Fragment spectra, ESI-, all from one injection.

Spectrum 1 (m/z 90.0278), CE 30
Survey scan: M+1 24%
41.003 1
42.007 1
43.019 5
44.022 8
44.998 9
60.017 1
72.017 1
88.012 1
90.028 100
The ion is C3H5O3-. The selected precursor is its M+1 isotope peak. Estimated probability 0.98. Eluted at 4.0 min.

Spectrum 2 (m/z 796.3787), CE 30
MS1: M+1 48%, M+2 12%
114.056 37 C5H8NO2-
224.140 6 C11H18N3O2-
259.109 5 C14H15N2O3-
318.182 4 C17H24N3O3-
330.182 8 C18H24N3O3-
374.172 11 C19H24N3O5-
437.220 11
455.230 13
519.262 5
531.261 5
543.262 10
561.272 70
562.275 4
570.294 4
591.282 9
634.326 8 C34H44N5O7-
676.335 100
677.338 7
706.345 6 C37H48N5O9-
750.416 4
796.378 4 precursor
Likely formula C40H55N5O12 ([M-H]-, ion C40H54N5O12-). Estimated probability 0.75. Eluted at 4.1 min.

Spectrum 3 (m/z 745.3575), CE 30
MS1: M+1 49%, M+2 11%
114.056 20 C5H8NO2-
127.051 29 C5H7N2O2-
215.120 4
224.141 6 C11H18N3O2-
242.119 11 C15H16NO2-
257.094 9 C14H13N2O3-
259.110 10 C14H15N2O3-
259.146 5
326.187 5 C19H24N3O2-
330.184 5
374.172 12 C19H24N3O5-
387.203 16
388.187 4
480.261 4
502.236 5
524.251 11 C27H34N5O6-
586.304 5 C33H40N5O5-
595.328 4
630.294 100 C34H40N5O7-
631.298 6
701.369 4 C38H49N6O7-
745.357 42 precursor
Best ion formula, uncertain: C39H49N6O9-. Estimated probability 0.82. Eluted at 4.1 min.

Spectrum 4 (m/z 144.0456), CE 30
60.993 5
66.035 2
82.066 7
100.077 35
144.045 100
Best ion formula, uncertain: C9H6NO-. The spectrum may be mixed. Eluted at 4.1 min.

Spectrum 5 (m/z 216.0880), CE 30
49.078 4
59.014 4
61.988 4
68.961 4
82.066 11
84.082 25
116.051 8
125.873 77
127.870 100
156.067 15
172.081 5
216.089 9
The ion is C9H14NO5-. Some main peaks are unassigned, so the spectrum may be mixed. The spectrum may be mixed. Eluted at 4.0 min.

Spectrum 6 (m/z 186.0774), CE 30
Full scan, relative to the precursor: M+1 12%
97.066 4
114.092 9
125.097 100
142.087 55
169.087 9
Best ion formula, uncertain: C8H12NO4-. Some main peaks are unassigned, so the spectrum may be mixed. Eluted at 4.0 min.

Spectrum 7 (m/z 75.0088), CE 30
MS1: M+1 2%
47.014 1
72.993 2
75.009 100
The ion is C2H3O3-. May be an in-source fragment. Eluted at 4.0 min.

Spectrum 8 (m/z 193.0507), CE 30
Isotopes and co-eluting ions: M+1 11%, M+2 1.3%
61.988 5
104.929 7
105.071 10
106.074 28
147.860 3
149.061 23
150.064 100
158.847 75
Likely formula C10H10O4 ([M-H]-, ion C10H9O4-). Some main peaks are unassigned, so the spectrum may be mixed. Eluted at 4.1 min.

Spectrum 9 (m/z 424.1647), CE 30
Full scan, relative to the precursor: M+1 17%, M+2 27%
81.089 6
127.052 11 C5H7N2O2-
130.087 18 C6H12NO2-
160.843 6
164.072 12 C9H10NO2-
223.109 11 C11H15N2O3-
257.093 36 C14H13N2O3-
344.196 9
388.188 100 C20H26N3O5-
Best ion formula, uncertain: C20H27ClN3O5-. Estimated probability 0.51. Eluted at 4.1 min.

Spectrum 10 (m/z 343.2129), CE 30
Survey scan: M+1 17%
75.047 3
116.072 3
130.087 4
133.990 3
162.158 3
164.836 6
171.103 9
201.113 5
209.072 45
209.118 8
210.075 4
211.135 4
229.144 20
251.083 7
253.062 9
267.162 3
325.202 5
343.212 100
The ion is C18H31O6-. Eluted at 4.0 min.

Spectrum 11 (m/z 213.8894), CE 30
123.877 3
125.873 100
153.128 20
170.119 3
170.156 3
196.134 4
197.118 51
Likely inorganic or metal-containing ion. This scan alone may not settle the call. Estimated probability 0.78. The spectrum may be mixed. Eluted at 4.1 min.

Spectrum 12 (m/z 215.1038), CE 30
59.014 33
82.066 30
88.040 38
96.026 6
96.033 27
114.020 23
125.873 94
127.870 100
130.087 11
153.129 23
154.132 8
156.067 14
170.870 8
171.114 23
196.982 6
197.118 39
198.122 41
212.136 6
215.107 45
Likely formula C9H16N2O4 ([M-H]-, ion C9H15N2O4-). The spectrum may be mixed. Eluted at 4.1 min.

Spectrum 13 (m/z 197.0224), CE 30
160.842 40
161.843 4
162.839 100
Likely inorganic or metal-containing ion. Estimated probability 0.80. The spectrum may be mixed. Eluted at 4.0 min.

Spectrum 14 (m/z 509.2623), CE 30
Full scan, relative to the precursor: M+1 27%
58.992 3
114.056 100 C5H8NO2-
140.072 7 C7H10NO2-
157.099 18 C7H13N2O2-
158.083 4
192.104 5 C11H14NO2-
207.149 4
209.130 6 C11H17N2O2-
227.141 5 C11H19N2O3-
251.141 7 C13H19N2O3-
279.049 3
280.203 21 C15H26N3O2-
281.248 29 C18H33O2-
306.217 7
322.212 16
350.208 23 C18H28N3O4-
393.287 6 C21H37N4O3-
437.277 11 C22H37N4O5-
465.269 10
Likely formula C24H38N4O8 ([M-H]-, ion C24H37N4O8-). Estimated probability 0.87. Eluted at 4.1 min.

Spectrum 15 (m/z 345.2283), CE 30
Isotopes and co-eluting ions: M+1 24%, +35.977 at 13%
87.045 6 C4H7O2-
90.934 12
107.087 5 C8H11-
125.098 2 C8H13O-
171.102 5 C9H15O3-
201.113 44 C10H17O4-
201.137 2
217.997 5
221.154 4
239.165 10 C14H23O3-
257.176 25 C14H25O4-
280.176 2
291.198 4
309.207 3 C18H29O4-
327.218 5 C18H31O5-
345.228 100 precursor
Tentatively the lipid FA 18:1;O4 (C18H34O6, [M-H]-). Estimated probability 0.63. Eluted at 4.1 min.

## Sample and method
Species: Lacticaseibacillus casei
Mass spectrometer: Thermo Orbitrap Exploris 120
Preparation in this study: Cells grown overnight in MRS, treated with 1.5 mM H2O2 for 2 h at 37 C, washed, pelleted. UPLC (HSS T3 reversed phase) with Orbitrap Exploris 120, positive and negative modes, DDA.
Time: 2 hours
Material: bacterial cells
Dose: 1.5 mM
Genotype: wild type
Medium: MRS
Treatment: hydrogen peroxide oxidative stress
Method: negative ion mode, reversed phase
Study: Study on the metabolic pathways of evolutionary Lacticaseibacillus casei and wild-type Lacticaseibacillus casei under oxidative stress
